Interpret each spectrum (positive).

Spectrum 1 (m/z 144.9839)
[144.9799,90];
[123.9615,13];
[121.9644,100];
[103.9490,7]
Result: Likely inorganic or metal-containing ion. Elutes at 8.8 min.

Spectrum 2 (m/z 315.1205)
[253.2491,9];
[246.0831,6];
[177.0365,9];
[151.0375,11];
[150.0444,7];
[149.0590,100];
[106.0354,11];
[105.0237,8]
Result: Likely Diethylene glycol dibenzoate, O=C(OCCOCCOC(=O)c1ccccc1)c1ccccc1 (C18H18O5, [M+H]+). This scan alone may not settle the call. Elutes at 8.5 min.
Structure candidates for C18H18O5 [M+H]+, most likely first: Diethylene glycol dibenzoate, O=C(OCCOCCOC(=O)c1ccccc1)c1ccccc1 0.83; other 0.17

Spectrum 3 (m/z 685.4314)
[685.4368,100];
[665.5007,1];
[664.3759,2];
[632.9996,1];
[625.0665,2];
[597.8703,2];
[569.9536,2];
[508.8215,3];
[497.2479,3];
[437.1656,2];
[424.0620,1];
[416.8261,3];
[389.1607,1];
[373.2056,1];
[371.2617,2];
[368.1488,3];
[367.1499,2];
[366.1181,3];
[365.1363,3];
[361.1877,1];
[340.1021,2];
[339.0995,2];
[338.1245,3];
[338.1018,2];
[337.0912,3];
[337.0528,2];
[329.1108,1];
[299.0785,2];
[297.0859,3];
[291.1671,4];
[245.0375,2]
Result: Ion formula probably C42H63NaO4P+. Another ion of the same compound would help confirm this. Elutes at 8.7 min.

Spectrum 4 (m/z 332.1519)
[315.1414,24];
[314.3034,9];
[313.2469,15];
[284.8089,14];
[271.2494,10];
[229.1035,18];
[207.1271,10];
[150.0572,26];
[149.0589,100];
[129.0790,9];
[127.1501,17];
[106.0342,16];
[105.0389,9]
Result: Ion formula C18H22NO5+; adduct and structure open. This scan alone may not settle the call. Some main peaks are unassigned, so the spectrum may be mixed. Elutes at 8.3 min.

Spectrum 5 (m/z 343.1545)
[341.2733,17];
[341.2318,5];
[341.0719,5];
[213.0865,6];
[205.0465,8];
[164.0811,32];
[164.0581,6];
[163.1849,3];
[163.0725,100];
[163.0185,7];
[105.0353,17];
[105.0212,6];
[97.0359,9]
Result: Ion formula C20H23O5+; adduct and structure open. This scan alone may not settle the call. Some main peaks are unassigned, so the spectrum may be mixed. Elutes at 8.1 min.

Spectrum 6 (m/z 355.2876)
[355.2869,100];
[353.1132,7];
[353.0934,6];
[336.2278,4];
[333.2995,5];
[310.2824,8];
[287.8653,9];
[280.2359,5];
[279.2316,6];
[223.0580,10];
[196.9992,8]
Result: Ion formula probably C21H39O4+. This scan alone may not settle the call. Elutes at 8.9 min.

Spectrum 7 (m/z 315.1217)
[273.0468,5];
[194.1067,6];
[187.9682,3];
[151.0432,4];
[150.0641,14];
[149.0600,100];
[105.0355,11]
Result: Likely Diethylene glycol dibenzoate, O=C(OCCOCCOC(=O)c1ccccc1)c1ccccc1 (C18H18O5, [M+H]+). This scan alone may not settle the call. Elutes at 7.9 min.
Structure candidates for C18H18O5 [M+H]+, most likely first: Diethylene glycol dibenzoate, O=C(OCCOCCOC(=O)c1ccccc1)c1ccccc1 0.87; other 0.13

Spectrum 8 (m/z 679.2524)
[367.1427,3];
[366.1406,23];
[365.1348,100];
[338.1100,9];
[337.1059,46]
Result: Formula candidates: C33H43O15+, score 0.13; C28H43N2O17+, score 0.09; C40H39O10+, score 0.08. Elutes at 8.7 min.

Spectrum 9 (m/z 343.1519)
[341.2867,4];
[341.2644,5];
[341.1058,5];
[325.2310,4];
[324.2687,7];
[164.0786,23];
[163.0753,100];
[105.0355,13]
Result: Likely Di(propylene glycol) dibenzoate, CC(COCC(C)OC(=O)c1ccccc1)OC(=O)c1ccccc1 (C20H22O5, [M+H]+). This scan alone may not settle the call. Elutes at 9.2 min.
Structure candidates for C20H22O5 [M+H]+, most likely first: Di(propylene glycol) dibenzoate, CC(COCC(C)OC(=O)c1ccccc1)OC(=O)c1ccccc1 0.77; other 0.23

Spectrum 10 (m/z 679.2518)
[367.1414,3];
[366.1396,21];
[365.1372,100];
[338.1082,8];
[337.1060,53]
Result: Formula candidates: C40H39O10+, score 0.16. Elutes at 9.3 min.

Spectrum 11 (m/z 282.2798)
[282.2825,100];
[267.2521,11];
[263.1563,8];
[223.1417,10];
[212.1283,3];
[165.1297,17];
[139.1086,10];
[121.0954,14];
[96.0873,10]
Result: Ion formula probably C18H36NO+. This scan alone may not settle the call. Elutes at 8.9 min.

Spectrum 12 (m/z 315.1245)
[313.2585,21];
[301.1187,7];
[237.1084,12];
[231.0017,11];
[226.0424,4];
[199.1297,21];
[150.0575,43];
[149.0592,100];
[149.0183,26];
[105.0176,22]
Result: Ion formula probably C18H19O5+. This scan alone may not settle the call. Elutes at 9.0 min.

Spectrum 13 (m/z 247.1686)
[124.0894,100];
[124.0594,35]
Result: Ion formula C12H19N6+; adduct and structure open. This scan alone may not settle the call. Some main peaks are unassigned, so the spectrum may be mixed. Elutes at 8.2 min.

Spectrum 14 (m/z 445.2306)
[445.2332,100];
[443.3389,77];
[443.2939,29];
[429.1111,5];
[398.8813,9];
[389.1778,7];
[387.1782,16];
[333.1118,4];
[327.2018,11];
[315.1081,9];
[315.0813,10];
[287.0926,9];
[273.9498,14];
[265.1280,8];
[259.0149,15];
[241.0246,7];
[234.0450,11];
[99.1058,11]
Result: Ion formula probably C20H39NaO7P+. This scan alone may not settle the call. Some main peaks are unassigned, so the spectrum may be mixed. Elutes at 9.2 min.

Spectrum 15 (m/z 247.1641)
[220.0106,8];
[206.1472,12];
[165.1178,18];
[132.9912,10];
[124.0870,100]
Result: Possibly a dimer of the ion at 124.0870. Formula candidates: C11H23N2O4+, score 0.08. Elutes at 8.1 min.

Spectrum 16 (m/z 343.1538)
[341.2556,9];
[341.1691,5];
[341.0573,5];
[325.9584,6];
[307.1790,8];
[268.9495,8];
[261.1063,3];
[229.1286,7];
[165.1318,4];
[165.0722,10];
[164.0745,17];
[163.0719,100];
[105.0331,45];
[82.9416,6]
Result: Ion formula C20H23O5+; adduct and structure open. This scan alone may not settle the call. Some main peaks are unassigned, so the spectrum may be mixed. Elutes at 8.7 min.

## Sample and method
Instrument: maXis
Study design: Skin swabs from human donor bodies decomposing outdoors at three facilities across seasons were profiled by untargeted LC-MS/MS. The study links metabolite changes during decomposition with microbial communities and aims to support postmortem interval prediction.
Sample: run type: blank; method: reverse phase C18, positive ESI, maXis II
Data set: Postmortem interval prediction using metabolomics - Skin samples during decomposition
